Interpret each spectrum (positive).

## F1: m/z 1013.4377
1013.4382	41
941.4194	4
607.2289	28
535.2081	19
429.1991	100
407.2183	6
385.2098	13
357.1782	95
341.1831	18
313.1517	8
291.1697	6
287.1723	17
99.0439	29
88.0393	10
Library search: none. No formula scored well. By mass alone: 99.0439 C5H7O2+, 88.0393 C3H6NO2+. Observed at 5.5 min.

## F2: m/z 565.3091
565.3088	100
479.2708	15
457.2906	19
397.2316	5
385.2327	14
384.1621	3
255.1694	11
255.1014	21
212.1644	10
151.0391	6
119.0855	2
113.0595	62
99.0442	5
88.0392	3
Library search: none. No formula scored well. By mass alone: 113.0595 C6H9O2+, 99.0442 C5H7O2+. Observed at 5.5 min.

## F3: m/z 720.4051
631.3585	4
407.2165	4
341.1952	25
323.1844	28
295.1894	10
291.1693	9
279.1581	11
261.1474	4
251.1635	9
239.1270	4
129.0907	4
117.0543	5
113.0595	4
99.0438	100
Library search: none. Candidate ion formulas, none certain: C37H58N3O11+ (100% of fragment height). By mass alone: 117.0543 C5H9O3+, 99.0438 C5H7O2+. Observed at 5.6 min.

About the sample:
Source: Homo sapiens
Acquired on: Q Exactive
Preparation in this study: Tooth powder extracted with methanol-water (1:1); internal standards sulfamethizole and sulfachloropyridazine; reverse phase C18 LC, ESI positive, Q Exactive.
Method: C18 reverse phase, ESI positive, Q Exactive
Material: tooth powder
Extract: methanol-water (1:1)
Clinical group: no disease reported
Data set: phase2 1000 teeth
